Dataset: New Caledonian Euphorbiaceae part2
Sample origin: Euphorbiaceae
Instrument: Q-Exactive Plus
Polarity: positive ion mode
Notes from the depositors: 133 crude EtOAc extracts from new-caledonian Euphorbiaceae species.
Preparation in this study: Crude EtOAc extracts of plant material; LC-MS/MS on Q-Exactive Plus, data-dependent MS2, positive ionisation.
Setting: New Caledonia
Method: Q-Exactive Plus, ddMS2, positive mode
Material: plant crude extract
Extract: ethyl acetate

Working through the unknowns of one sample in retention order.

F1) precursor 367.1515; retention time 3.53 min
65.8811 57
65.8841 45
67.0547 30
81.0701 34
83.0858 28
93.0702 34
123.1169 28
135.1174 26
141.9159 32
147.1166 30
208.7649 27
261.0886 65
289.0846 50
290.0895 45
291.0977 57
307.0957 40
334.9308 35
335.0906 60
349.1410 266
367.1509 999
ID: Low-mass fragments fit 147.1166 C11H15+, 135.1174 C10H15+, 123.1169 C9H15+, 93.0702 C7H9+, 83.0858 C6H11+, 81.0701 C6H9+, 67.0547 C5H7+. Formula: undetermined. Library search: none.

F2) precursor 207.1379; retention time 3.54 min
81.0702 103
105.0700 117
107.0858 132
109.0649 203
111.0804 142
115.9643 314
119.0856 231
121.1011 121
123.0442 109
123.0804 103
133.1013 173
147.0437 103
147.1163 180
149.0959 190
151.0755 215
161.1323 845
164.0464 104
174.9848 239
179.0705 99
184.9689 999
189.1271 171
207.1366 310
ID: Low-mass fragments fit 161.1323 C12H17+, 149.0959 C10H13O+, 123.0804 C8H11O+, 123.0442 C7H7O2+, 119.0856 C9H11+, 111.0804 C7H11O+, 109.0649 C7H9O+, 107.0858 C8H11+, 105.0700 C8H9+, 81.0702 C6H9+. Formula: undetermined. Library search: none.

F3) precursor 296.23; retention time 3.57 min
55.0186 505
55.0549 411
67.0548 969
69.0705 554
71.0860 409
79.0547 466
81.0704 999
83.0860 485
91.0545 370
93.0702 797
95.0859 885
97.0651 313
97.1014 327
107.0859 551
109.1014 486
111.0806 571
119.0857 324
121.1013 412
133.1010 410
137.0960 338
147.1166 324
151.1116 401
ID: Composition C18H31O3+; not identified further. The selected precursor is its M+1 isotope peak.

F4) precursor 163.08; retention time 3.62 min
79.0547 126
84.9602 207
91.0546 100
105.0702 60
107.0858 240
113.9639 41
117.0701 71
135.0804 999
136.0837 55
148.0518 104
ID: Formula: undetermined. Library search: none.

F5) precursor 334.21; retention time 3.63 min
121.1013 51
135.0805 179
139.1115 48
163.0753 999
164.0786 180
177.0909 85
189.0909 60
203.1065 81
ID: Ion formula probably C20H29O4+. The selected precursor is its M+1 isotope peak.

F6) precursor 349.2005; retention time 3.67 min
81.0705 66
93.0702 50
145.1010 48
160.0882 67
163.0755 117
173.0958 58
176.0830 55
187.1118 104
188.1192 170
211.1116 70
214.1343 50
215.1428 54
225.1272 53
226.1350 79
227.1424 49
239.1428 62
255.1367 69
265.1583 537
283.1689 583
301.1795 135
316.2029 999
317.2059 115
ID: Low-mass fragments fit 81.0705 C6H9+. Formula: undetermined. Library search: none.

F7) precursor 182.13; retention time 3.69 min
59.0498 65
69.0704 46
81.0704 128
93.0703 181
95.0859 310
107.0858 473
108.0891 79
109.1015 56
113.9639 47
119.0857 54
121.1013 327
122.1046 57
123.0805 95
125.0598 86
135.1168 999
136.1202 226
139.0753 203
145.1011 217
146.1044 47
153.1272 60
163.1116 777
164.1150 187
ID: Low-mass fragments fit 153.1272 C10H17O+, 135.1168 C10H15+, 125.0598 C7H9O2+, 123.0805 C8H11O+, 109.1015 C8H13+, 107.0858 C8H11+, 95.0859 C7H11+, 93.0703 C7H9+, 81.0704 C6H9+. Formula: undetermined. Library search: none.

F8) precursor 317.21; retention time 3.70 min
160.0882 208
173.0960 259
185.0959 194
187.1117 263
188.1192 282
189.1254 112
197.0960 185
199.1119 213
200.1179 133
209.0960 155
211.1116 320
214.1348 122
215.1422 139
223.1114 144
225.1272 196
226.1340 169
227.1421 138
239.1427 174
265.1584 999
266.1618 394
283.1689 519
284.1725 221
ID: Low-mass fragments fit 173.0960 C12H13O+. Formula: undetermined. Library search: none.
